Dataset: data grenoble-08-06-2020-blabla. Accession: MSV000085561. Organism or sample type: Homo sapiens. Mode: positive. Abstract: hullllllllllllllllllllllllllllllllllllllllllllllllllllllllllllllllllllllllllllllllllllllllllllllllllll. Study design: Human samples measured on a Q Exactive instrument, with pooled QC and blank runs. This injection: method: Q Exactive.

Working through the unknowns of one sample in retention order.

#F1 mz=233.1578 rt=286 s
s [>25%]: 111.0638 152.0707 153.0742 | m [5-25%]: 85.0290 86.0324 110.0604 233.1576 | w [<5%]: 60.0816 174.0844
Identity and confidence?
Composition C11H22NO4+; not identified further. The selected precursor is its M+1 isotope peak.

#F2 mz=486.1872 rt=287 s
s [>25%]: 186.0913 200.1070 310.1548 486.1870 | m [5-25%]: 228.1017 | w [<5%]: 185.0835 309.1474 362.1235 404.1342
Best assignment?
Composition C24H28N3O8+; not identified further. Class: Indoles and derivatives.
Fragment ions: 486.1870 precursor; 200.1070 C13H14NO+; 186.0913 C12H12NO+

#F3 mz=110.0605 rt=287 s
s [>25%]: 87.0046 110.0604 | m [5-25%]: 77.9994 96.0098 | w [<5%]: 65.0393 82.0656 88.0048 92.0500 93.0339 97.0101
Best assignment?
Composition C6H8NO+; not identified further. Possibly formed in the source. Much of the strong signal is not assigned to this ion.

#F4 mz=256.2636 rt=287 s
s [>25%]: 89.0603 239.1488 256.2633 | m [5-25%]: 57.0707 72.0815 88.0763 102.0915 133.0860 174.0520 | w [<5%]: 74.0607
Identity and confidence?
Composition C16H34NO+; not identified further.

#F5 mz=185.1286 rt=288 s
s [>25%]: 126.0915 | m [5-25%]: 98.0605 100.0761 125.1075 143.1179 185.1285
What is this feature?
Tentatively N-[3-(2-oxopyrrolidin-1-yl)propyl]acetamide, CC(=O)NCCCN1CCCC1=O or a related isomer (C9H16N2O2, [M+H]+). Class: Pyrrolidines.
Ranked candidates for C9H16N2O2 [M+H]+: N-[3-(2-oxopyrrolidin-1-yl)propyl]acetamide, CC(=O)NCCCN1CCCC1=O: 45%; not listed: 55%
Fragment ions: 185.1285 precursor; 143.1179 C7H15N2O+ (loss of C2H2O); 126.0915 C7H12NO+ (loss of C2H5NO); 125.1075 C7H13N2+ (loss of C2H4O2); 100.0761 C5H10NO+ (loss of C4H7NO); 98.0605 C5H8NO+ (loss of C4H9NO)

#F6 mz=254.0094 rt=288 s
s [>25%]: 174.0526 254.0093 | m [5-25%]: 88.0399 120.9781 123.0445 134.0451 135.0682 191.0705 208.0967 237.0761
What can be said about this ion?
[M+Na]+ of C8H9NO5S, probably Paracetamol sulfate, CC(=O)Nc1ccc(OS(=O)(=O)O)cc1. Class: Organic sulfuric acids and derivatives.
Ranked candidates for C8H9NO5S [M+Na]+: Paracetamol sulfate, CC(=O)Nc1ccc(OS(=O)(=O)O)cc1: 82%; not listed: 18%
Fragment ions: 254.0093 precursor; 174.0526 C8H9NNaO2+ (loss of SO3); 134.0451 C4H8NO4+; 123.0445 C7H7O2+; 88.0399 C3H6NO2+

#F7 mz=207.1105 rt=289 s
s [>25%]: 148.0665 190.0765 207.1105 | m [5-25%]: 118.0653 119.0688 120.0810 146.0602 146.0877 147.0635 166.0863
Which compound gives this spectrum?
Composition C9H16N2NaO2+; not identified further. This ion alone may not settle the call.

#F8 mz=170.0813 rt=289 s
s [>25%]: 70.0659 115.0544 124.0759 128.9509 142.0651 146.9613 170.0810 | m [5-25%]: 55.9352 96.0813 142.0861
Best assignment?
Ion formula probably C8H12NO3+.

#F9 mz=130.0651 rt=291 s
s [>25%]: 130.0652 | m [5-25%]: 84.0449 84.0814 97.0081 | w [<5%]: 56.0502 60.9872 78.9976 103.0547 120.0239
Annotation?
Composition C9H8N+; not identified further.

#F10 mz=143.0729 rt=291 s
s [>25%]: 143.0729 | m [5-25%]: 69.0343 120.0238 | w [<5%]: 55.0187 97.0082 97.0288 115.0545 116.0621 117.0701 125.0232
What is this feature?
Neutral losses: HCN to 116.0621. Fragments with one fitting formula: 115.0545 C9H7+. No confident formula. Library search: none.

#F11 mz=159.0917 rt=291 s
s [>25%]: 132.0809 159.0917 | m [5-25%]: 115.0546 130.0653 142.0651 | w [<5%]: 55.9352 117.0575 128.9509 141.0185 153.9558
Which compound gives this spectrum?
Ion C10H11N2+, likely [M+H]+ of C10H10N2; structure open.
Ranked candidates for C10H10N2 [M+H]+: 1,2,3,4-tetrahydropyrrolo[2,3-b]indole, c1ccc2c3c([nH]c2c1)NCC3: 15%; not listed: 85%
Fragment ions: 159.0917 precursor; 142.0651 C10H8N+ (loss of NH3); 132.0809 C9H10N+ (loss of HCN); 130.0653 C9H8N+ (loss of CH3N); 115.0546 C9H7+ (loss of CH4N2)

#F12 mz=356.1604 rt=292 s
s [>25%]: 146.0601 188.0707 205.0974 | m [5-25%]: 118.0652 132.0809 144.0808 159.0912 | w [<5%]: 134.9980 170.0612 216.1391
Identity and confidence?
Ion formula probably C19H22N3O4+.
Ranked candidates for C19H21N3O4 [M+H]+: Cc1noc(C)c1CCC(=O)NC(Cc1c[nH]c2ccccc12)C(=O)O: 20%; Cc1ncc(CO)c(CNC(Cc2c[nH]c3ccccc23)C(=O)O)c1O: 4%; not listed: 76%
Fragment ions: 205.0974 C11H13N2O2+; 188.0707 C11H10NO2+; 170.0612 C11H8NO+; 146.0601 C9H8NO+; 144.0808 C10H10N+; 132.0809 C9H10N+; 118.0652 C8H8N+

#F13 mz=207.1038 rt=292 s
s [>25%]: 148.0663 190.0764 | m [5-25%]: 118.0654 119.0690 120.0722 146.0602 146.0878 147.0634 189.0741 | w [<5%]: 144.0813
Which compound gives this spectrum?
Composition C11H13N2O2+; not identified further. The selected precursor is its M+2 isotope peak.

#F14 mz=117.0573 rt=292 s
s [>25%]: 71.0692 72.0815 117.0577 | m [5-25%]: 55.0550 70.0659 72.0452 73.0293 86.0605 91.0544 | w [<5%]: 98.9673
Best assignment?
Fragments with one fitting formula: 55.0550 C4H7+. No confident formula. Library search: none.

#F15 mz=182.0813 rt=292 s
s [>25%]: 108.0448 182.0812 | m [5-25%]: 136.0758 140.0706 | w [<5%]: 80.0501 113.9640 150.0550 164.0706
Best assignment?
Ion C9H12NO3+, likely [M+H]+ of C9H11NO3; structure open.
Ranked candidates for C9H11NO3 [M+H]+: N-(4-hydroxy-3-methoxyphenyl)acetamide, COc1cc(NC(C)=O)ccc1O: 49%; not listed: 51%
Fragment ions: 182.0812 precursor; 140.0706 C7H10NO2+ (loss of C2H2O); 136.0758 C8H10NO+ (loss of CH2O2); 108.0448 C6H6NO+ (loss of C3H6O2)
